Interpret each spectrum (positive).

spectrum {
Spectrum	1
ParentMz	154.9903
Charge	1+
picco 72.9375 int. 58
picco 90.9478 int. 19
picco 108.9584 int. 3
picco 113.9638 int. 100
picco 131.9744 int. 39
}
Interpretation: Reads as inorganic or metal-containing ion. RT 133 s.

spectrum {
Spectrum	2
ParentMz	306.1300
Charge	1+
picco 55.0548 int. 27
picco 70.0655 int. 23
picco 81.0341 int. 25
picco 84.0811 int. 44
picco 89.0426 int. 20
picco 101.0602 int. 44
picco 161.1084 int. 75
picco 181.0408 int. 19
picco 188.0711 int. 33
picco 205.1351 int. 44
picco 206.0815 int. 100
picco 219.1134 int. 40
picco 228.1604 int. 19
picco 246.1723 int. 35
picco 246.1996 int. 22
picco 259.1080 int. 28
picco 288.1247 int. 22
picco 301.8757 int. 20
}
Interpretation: By mass alone: 101.0602 C5H9O2+, 84.0811 C5H10N+, 81.0341 C5H5O+, 70.0655 C4H8N+, 55.0548 C4H7+. RT 135 s.

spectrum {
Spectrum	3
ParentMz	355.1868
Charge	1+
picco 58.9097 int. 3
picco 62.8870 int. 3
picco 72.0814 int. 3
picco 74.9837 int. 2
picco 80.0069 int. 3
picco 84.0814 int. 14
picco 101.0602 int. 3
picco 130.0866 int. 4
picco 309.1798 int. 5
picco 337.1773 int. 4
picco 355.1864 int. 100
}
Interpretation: Losses from the precursor: H2O to 337.1773. Formula candidates: C17H27N2O6+ 0.76. The first would be C17H26N2O6 as [M+H]+. If C17H27N2O6+: peaks explained: 337.1773 C17H25N2O5+, 309.1798 C16H25N2O4+, 130.0866 C6H12NO2+, 101.0602 C5H9O2+, 84.0814 C5H10N+, 72.0814 C4H10N+. RT 137 s.

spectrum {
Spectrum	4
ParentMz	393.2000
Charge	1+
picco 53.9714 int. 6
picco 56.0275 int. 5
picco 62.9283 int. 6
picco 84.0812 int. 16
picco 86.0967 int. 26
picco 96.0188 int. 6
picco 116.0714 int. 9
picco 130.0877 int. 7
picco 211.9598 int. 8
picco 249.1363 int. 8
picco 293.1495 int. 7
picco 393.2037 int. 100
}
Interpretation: By mass alone: 116.0714 C5H10NO2+, 96.0188 C3H2N3O+, 86.0967 C5H12N+, 84.0812 C5H10N+. Formula candidates: C19H26N6NaO2+ 0.43. RT 132 s.

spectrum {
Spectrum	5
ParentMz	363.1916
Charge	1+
picco 77.9592 int. 2
picco 84.0814 int. 10 "C5H10N+"
picco 235.1444 int. 2 "C13H19N2O2+ (loss of C6H8O3)"
picco 241.2439 int. 2
picco 263.1392 int. 19 "C14H19N2O3+ (loss of C5H8O2)"
picco 363.1908 int. 100 "C19H27N2O5+ precursor"
}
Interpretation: Ion formula probably C19H27N2O5+. RT 132 s.
Possible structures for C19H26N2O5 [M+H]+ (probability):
- Cc1cccc(C(=O)O)c1NC(=O)C1CCCCN1C(=O)OC(C)(C)C (in silico) (0.17)
- none of these (0.83)

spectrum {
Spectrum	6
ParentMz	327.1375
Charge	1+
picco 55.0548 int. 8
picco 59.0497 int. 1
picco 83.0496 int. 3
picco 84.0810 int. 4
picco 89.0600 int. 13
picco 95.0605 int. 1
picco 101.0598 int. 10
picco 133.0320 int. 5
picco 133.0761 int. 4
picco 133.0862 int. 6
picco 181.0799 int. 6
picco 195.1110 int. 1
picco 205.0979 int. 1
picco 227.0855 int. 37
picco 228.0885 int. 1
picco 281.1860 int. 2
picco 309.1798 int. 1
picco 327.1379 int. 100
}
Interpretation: Losses from the precursor: C6H10O4 to 181.0799. By mass alone: 133.0862 C6H13O3+, 133.0761 C8H9N2+, 101.0598 C5H9O2+, 89.0600 C4H9O2+, 84.0810 C5H10N+, 83.0496 C5H7O+, 55.0548 C4H7+. Formula candidates: C15H23N2O4S+ 0.28. RT 135 s.

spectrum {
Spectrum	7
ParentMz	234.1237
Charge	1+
picco 78.9447 int. 3
picco 84.0810 int. 4 "C5H10N+ (loss of C7H6N2O2)"
picco 192.0477 int. 10
picco 193.9315 int. 5
picco 198.1033 int. 11 "C12H12N3+ (loss of 2 H2O)"
picco 216.0480 int. 12
picco 216.1134 int. 88 "C12H14N3O+ (loss of H2O)"
picco 219.0359 int. 5
picco 234.1246 int. 100 "C12H16N3O2+ precursor"
}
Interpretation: Ion formula probably C12H16N3O2+. RT 137 s.

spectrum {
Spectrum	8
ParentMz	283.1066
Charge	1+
picco 55.0548 int. 7 "C4H7+"
picco 83.0494 int. 3
picco 84.0812 int. 3
picco 96.0444 int. 9 "C5H6NO+ (loss of C11H9NO2)"
picco 101.0599 int. 9 "C5H9O2+ (loss of C11H6N2O)"
picco 118.0654 int. 8 "C8H8N+ (loss of C8H7NO3)"
picco 135.0918 int. 9 "C8H11N2+ (loss of C8H4O3)"
picco 144.0808 int. 9 "C10H10N+ (loss of C6H5NO3)"
picco 146.0602 int. 59 "C9H8NO+ (loss of C7H7NO2)"
picco 170.0600 int. 3
picco 183.0956 int. 6
picco 188.0708 int. 100 "C11H10NO2+ (loss of C5H5NO)"
picco 189.0741 int. 5
picco 209.1287 int. 4
picco 223.1447 int. 5
}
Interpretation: Ion formula probably C16H15N2O3+. This scan alone may not settle the call. RT 136 s.
Possible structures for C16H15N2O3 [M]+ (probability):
- O=C(O)C(Cc1c[nH]c2ccccc12)[n+]1cccc(O)c1 (in silico) (0.18)
- none of these (0.82)

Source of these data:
Source: Rattus norvegicus
Instrument: Q Exactive
Preparation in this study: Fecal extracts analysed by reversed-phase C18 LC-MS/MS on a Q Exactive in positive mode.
Treatment: control diet
Material: feces
Title: ONR Primary - Rat - fecal
Repository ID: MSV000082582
